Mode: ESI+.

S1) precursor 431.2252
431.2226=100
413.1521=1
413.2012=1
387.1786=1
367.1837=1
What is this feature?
Tentative composition C19H36NaO9+. This ion alone may not settle the call. Retention time: 5.6 min.

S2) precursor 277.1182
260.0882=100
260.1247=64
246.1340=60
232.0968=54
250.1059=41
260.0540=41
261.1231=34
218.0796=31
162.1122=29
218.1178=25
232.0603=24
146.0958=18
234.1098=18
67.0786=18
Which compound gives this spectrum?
The ion is C14H17N2O4+. Retention time: 1.3 min.

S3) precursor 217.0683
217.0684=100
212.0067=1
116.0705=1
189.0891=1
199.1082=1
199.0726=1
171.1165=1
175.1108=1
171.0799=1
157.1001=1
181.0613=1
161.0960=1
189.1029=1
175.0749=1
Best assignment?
Tentative composition C7H14NaO6+. The call may need more than this one scan. Retention time: 0.6 min.

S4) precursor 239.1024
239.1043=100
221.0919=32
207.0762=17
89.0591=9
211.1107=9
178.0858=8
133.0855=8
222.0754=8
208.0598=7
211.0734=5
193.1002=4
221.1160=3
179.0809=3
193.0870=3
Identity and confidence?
Mass differences fit NH3 to 222.0754, H2O to 221.0919, CH5N to 208.0598, CH4O to 207.0762. Candidate ion formulas, none certain: C11H15N2O4+ 0.93. Top candidate: [M+H]+ of C11H14N2O4. If C11H15N2O4+: assigned ions: 222.0754 C11H12NO4+, 221.0919 C11H13N2O3+, 208.0598 C10H10NO4+, 207.0762 C10H11N2O3+, 179.0809 C9H11N2O2+, 178.0858 C10H12NO2+, 89.0591 C4H9O2+. Retention time: 3.7 min.

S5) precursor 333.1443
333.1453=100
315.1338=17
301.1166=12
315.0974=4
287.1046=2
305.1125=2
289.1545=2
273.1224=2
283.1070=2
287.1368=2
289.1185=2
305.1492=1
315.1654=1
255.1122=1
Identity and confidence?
Mass differences fit H2O to 315.1338, C2H4 to 305.1125, CH4O to 301.1166, CO2 to 289.1545. Retention time: 2.4 min.

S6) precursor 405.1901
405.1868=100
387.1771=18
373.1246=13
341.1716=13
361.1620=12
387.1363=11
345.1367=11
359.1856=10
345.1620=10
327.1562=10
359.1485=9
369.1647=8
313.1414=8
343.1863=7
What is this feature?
The ion is C22H29O7+. Retention time: 5.8 min.

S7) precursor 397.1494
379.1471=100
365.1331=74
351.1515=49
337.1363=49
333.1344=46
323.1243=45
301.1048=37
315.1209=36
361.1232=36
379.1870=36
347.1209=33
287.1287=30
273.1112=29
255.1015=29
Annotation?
Tentative composition C19H25O9+. Retention time: 4.1 min.

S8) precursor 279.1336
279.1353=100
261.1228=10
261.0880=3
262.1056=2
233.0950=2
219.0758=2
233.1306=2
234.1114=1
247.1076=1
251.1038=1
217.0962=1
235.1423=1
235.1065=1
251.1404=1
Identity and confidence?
Mass differences fit NH3 to 262.1056, H2O to 261.1228, CH4O to 247.1076, CH3NO to 234.1114. Retention time: 2.0 min.

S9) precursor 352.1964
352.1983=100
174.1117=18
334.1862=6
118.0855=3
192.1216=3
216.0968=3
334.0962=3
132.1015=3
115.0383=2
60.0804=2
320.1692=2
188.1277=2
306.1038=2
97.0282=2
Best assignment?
Low-mass fragments fit 174.1117 C8H16NO3+, 132.1015 C6H14NO2+, 118.0855 C5H12NO2+, 115.0383 C5H7O3+, 97.0282 C5H5O2+, 60.0804 C3H10N+. Retention time: 0.9 min.

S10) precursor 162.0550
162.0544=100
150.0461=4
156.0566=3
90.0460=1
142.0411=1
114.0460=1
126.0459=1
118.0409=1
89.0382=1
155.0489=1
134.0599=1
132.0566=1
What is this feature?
The ion is C9H8NO2+. Retention time: 3.9 min.

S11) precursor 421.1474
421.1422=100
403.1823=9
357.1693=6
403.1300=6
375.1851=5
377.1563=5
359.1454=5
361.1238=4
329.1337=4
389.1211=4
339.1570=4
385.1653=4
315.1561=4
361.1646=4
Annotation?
Mass differences fit CO2 to 377.1563, C2H4O2 to 361.1238. Retention time: 4.9 min.

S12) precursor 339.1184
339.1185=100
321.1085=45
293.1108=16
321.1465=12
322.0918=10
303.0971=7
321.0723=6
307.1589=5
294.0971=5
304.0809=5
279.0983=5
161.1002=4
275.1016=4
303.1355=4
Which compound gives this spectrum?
Likely formula C15H18N2O7 ([M+H]+, ion C15H19N2O7+). Retention time: 1.2 min.

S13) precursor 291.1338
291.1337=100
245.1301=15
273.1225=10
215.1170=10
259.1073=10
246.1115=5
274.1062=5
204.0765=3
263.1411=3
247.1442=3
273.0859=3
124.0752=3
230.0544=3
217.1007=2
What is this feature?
The ion is C15H19N2O4+. A better scan would help confirm this. Confidence 0.97. Retention time: 3.5 min.
Annotated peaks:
124.0752 C7H10NO+ (loss of C8H9NO3)
204.0765 C12H12O3+•
215.1170 C13H15N2O+ (loss of C2H4O3)
246.1115 C14H16NO3+ (loss of CH3NO)
259.1073 C14H15N2O3+ (loss of CH4O)
273.1225 C15H17N2O3+ (loss of H2O)
274.1062 C15H16NO4+ (loss of NH3)
291.1337 precursor

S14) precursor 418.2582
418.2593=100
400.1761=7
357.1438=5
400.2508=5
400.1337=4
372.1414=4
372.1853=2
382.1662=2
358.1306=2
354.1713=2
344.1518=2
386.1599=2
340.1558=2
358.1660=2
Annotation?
Tentative composition C24H36NO5+. A better scan would help confirm this. Retention time: 4.7 min.

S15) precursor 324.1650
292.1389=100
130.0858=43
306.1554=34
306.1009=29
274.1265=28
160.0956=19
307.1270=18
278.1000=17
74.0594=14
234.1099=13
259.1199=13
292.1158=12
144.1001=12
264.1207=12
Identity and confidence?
Likely formula C13H25NO8 ([M+H]+, ion C13H26NO8+). A better scan would help confirm this. Confidence 0.89. Retention time: 0.7 min.
Annotated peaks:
74.0594 C3H8NO+
130.0858 C6H12NO2+ (loss of C7H14O6)
160.0956 C7H14NO3+ (loss of C6H12O5)
274.1265 C12H20NO6+ (loss of CH6O2)
292.1389 C12H22NO7+ (loss of CH4O)

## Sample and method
Source given for the study: environmental samples
Mass spectrometer: LTQ Orbitrap Elite
Study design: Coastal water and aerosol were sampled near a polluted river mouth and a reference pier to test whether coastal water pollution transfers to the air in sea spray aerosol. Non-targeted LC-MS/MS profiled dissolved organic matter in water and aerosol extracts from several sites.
Setting: surf zone
Material: seawater or river water
Latitude and longitude as deposited: 32.63 N, 117.14 W
Extract: PPL solid-phase extraction
Method: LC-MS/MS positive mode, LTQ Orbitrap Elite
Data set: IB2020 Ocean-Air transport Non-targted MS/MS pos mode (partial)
